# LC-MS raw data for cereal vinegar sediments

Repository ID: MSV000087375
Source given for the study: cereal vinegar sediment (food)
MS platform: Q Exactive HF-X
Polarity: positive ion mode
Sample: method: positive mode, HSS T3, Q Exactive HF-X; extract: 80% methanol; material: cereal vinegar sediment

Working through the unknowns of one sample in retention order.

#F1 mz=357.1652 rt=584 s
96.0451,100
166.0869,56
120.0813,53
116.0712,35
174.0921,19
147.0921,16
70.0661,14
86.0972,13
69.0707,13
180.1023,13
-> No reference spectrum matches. Tentative formulas, best first: C16H25N2O7+ 0.69. If right, neutral C16H24N2O7, [M+H]+. Under C16H25N2O7+: peaks explained: 180.1023 C10H14NO2+, 174.0921 C11H12NO+, 166.0869 C9H12NO2+, 147.0921 C9H11N2+, 120.0813 C8H10N+, 116.0712 C5H10NO2+, 96.0451 C5H6NO+, 86.0972 C5H12N+, 70.0661 C4H8N+, 69.0707 C5H9+.

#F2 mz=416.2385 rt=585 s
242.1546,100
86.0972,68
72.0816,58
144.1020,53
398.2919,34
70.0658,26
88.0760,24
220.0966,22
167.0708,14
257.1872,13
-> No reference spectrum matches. Tentative formulas, best first: C19H34N3O7+ 0.26. Small ions: 88.0760 C4H10NO+, 86.0972 C5H12N+, 72.0816 C4H10N+, 70.0658 C4H8N+.

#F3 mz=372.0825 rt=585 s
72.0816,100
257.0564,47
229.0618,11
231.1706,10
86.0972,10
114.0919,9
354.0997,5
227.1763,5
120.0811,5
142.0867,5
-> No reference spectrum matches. Tentative formulas, best first: C17H14N3O7+ 0.65. If right, neutral C17H13N3O7, [M+H]+. Under C17H14N3O7+: peaks explained: 257.0564 C13H9N2O4+, 229.0618 C12H9N2O3+.

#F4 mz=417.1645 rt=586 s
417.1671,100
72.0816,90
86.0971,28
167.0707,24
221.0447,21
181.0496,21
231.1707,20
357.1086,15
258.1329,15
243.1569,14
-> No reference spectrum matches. Formula: undetermined. Small ions: 86.0971 C5H12N+, 72.0816 C4H10N+.

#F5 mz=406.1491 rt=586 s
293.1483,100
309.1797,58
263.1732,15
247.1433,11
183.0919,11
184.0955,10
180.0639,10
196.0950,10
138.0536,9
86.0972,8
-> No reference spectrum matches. Formula: undetermined. Small ions: 86.0972 C5H12N+.

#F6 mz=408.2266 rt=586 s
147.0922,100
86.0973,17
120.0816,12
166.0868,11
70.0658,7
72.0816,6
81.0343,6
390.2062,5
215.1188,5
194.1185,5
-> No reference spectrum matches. Formula: undetermined. Small ions: 147.0922 C9H11N2+, 120.0816 C8H10N+, 86.0973 C5H12N+, 81.0343 C5H5O+, 72.0816 C4H10N+, 70.0658 C4H8N+.

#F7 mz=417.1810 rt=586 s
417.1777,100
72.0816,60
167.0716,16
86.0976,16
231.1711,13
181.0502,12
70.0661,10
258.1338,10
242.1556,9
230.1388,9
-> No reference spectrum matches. Formula: undetermined. Small ions: 167.0716 C9H11O3+, 72.0816 C4H10N+, 70.0661 C4H8N+.

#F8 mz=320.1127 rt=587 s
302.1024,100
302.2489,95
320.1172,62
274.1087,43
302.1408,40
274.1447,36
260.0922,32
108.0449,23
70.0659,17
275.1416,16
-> Composition C16H18NO6+; not identified further.

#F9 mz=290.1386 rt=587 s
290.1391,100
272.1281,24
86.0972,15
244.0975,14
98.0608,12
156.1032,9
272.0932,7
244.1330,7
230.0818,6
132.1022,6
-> Composition C16H20NO4+; not identified further. (p = 1.00).
Assigned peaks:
86.0972 C5H12N+
98.0608 C5H8NO+
132.1022 C6H14NO2+
156.1032 C8H14NO2+
230.0818 C13H12NO3+ (C3H8O lost)
244.0975 C14H14NO3+ (C2H6O lost)
290.1391 C16H20NO4+ (precursor)

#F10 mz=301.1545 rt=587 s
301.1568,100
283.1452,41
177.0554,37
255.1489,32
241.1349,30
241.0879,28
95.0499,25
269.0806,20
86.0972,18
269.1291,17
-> Tentative composition C17H21N2O3+. (p = 0.70).
Assigned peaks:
86.0972 C5H12N+
95.0499 C6H7O+
177.0554 C10H9O3+
241.0879 C15H13O3+ (C2H8N2 lost)
241.1349 C15H17N2O+ (C2H4O2 lost)
269.1291 C16H17N2O2+ (CH4O lost)
283.1452 C17H19N2O2+ (H2O lost)
301.1568 C17H21N2O3+ (precursor)

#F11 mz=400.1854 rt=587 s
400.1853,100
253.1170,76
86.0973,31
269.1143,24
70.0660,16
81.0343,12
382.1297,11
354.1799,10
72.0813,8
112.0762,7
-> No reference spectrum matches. Formula: undetermined. Small ions: 112.0762 C6H10NO+, 86.0973 C5H12N+, 81.0343 C5H5O+, 72.0813 C4H10N+, 70.0660 C4H8N+.

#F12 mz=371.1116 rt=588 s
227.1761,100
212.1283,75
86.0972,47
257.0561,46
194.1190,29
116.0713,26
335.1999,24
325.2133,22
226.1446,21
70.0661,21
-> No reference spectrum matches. Formula: undetermined. Small ions: 116.0713 C5H10NO2+, 86.0972 C5H12N+, 70.0661 C4H8N+.

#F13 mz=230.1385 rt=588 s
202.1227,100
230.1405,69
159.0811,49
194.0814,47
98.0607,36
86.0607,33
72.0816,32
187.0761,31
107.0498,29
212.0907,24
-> C11H20NO4+; most likely C11H19NO4 as [M+H]+. No structure assigned. (p = 0.72).
Assigned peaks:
72.0816 C4H10N+
86.0607 C4H8NO+
98.0607 C5H8NO+
107.0498 C7H7O+
159.0811 C11H11O+ (H9NO3 lost)
230.1405 C11H20NO4+ (precursor)

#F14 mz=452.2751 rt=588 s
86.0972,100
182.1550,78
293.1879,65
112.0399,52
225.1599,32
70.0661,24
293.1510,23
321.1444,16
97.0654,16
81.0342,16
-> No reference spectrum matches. Tentative formulas, best first: C23H38N3O6+ 0.18. Small ions: 112.0399 C5H6NO2+, 97.0654 C6H9O+, 86.0972 C5H12N+, 81.0342 C5H5O+, 70.0661 C4H8N+.

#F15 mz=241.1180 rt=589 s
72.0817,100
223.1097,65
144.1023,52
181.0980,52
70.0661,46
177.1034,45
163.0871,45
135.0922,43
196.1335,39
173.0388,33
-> C11H17N2O4+; most likely C11H16N2O4 as [M+H]+. No structure assigned. (p = 0.74).
Assigned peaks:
70.0661 C4H8N+
72.0817 C4H10N+
135.0922 C8H11N2+
144.1023 C7H14NO2+ (C4H3NO2 lost)
163.0871 C9H11N2O+ (C2H6O3 lost)
177.1034 C10H13N2O+ (CH2O2 + H2O lost)
181.0980 C9H13N2O2+ (C2H4O2 lost)
223.1097 C11H15N2O3+ (H2O lost)

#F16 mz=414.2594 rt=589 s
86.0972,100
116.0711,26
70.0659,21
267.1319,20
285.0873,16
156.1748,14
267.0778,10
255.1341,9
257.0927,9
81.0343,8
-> Tentative composition C20H36N3O6+. (p = 0.57).
Chance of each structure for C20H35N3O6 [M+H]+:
CCC(C)C(NC(=O)C(CC(C)C)NC(=O)C(C)O)C(=O)N1CCCC1C(=O)O (in silico): 8%
CC(C)CC(NC(=O)C(C)O)C(=O)NC(CC(C)C)C(=O)N1CCCC1C(=O)O (in silico): 4%
not listed: 88%
Assigned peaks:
70.0659 C4H8N+
81.0343 C5H5O+
86.0972 C5H12N+
116.0711 C5H10NO2+
156.1748 C10H22N+
255.1341 C12H19N2O4+

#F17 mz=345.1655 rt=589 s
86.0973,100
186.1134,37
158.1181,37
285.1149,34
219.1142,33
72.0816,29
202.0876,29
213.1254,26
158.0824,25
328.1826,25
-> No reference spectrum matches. Tentative formulas, best first: C15H25N2O7+ 0.37. Neutral losses: C5H8O4 to 213.1254. Small ions: 158.1181 C8H16NO2+, 158.0824 C7H12NO3+, 86.0973 C5H12N+, 72.0816 C4H10N+.

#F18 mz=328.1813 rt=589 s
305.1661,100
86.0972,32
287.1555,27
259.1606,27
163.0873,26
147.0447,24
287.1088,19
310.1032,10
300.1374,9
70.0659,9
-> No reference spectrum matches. Formula: undetermined. Small ions: 86.0972 C5H12N+, 70.0659 C4H8N+.

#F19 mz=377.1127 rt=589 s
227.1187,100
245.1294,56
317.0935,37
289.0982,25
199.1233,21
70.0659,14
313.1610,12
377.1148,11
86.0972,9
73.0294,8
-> Tentative composition C21H17N2O5+.

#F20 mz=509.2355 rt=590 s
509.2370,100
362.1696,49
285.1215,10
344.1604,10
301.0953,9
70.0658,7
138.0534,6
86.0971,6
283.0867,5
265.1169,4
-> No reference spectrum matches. Formula: undetermined. Small ions: 86.0971 C5H12N+, 70.0658 C4H8N+.

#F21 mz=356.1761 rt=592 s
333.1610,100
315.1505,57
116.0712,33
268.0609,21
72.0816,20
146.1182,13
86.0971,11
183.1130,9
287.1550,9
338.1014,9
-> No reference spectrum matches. Formula: undetermined. Small ions: 146.1182 C7H16NO2+, 116.0712 C5H10NO2+, 86.0971 C5H12N+, 72.0816 C4H10N+.

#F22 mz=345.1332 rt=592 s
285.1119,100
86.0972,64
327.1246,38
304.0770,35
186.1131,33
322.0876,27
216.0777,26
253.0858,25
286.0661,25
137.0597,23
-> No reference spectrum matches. Formula: undetermined. Neutral losses: H2O to 327.1246. Small ions: 86.0972 C5H12N+.

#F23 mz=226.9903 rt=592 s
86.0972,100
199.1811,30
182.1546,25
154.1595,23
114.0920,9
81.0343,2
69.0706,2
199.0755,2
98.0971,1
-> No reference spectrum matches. Formula: undetermined.

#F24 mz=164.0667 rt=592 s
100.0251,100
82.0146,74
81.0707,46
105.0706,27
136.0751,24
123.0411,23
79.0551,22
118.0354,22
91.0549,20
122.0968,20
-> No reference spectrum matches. Formula: undetermined. Small ions: 105.0706 C8H9+, 91.0549 C7H7+.

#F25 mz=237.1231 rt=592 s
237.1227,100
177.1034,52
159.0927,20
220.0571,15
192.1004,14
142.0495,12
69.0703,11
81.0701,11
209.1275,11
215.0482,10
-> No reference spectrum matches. Tentative formulas, best first: C12H17N2O3+ 0.82. If right, neutral C12H16N2O3, [M+H]+. Under C12H17N2O3+: fragments: 177.1034 C10H13N2O+, 159.0927 C10H11N2+, 81.0701 C6H9+, 69.0703 C5H9+. Neutral losses: C2H4O2 to 177.1034.

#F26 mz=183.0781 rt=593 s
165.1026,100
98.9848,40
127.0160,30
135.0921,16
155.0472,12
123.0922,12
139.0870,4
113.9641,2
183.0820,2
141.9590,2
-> Composition C6H16O4P+; not identified further.

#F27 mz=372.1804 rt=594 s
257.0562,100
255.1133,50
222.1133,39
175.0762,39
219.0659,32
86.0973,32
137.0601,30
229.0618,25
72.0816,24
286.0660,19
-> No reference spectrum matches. Formula: undetermined. Small ions: 86.0973 C5H12N+, 72.0816 C4H10N+.

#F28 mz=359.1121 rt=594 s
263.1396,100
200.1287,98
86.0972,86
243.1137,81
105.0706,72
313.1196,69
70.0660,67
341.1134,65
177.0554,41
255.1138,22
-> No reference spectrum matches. Formula: undetermined. Small ions: 105.0706 C8H9+, 86.0972 C5H12N+, 70.0660 C4H8N+.

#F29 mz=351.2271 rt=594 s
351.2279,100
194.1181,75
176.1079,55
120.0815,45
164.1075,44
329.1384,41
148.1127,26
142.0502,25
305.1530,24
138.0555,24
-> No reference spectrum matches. Tentative formulas, best first: C19H31N2O4+ 0.22. Small ions: 164.1075 C10H14NO+, 148.1127 C10H14N+, 142.0502 C6H8NO3+, 138.0555 C7H8NO2+, 120.0815 C8H10N+.

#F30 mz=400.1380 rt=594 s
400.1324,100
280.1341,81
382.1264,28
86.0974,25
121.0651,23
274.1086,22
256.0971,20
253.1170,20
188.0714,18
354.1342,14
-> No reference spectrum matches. Formula: undetermined. Neutral losses: CH2O2 to 354.1342. Small ions: 121.0651 C8H9O+, 86.0974 C5H12N+.

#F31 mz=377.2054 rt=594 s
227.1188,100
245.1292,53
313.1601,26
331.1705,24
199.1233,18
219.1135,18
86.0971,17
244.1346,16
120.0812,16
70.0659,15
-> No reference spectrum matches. Formula: undetermined. Small ions: 120.0812 C8H10N+, 86.0971 C5H12N+, 70.0659 C4H8N+.

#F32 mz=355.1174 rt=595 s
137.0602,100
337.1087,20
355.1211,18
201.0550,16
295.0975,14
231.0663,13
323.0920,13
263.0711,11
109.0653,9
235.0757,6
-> Composition C20H19O6+; not identified further. A better scan would help confirm this. (p = 0.91).
Assigned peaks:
109.0653 C7H9O+
137.0602 C8H9O2+
201.0550 C12H9O3+
231.0663 C13H11O4+
235.0757 C16H11O2+
263.0711 C17H11O3+ (C3H8O3 lost)
295.0975 C18H15O4+ (C2H4O2 lost)
323.0920 C19H15O5+ (CH4O lost)
337.1087 C20H17O5+ (H2O lost)
355.1211 C20H19O6+ (precursor)

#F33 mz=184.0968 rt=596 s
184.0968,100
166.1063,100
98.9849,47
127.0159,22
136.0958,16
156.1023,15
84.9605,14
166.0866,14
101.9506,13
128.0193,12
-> Tentative composition C9H14NO3+. This ion alone may not settle the call.

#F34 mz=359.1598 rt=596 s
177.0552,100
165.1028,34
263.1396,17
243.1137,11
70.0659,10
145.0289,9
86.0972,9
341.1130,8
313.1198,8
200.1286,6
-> Tentative composition C19H23N2O5+. (p = 0.56).
Assigned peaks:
70.0659 C4H8N+
86.0972 C5H12N+
145.0289 C9H5O2+
165.1028 C9H13N2O+
177.0552 C10H9O3+
200.1286 C10H18NO3+
243.1137 C14H15N2O2+
263.1396 C14H19N2O3+ (C5H4O2 lost)
313.1198 C17H17N2O4+ (C2H6O lost)
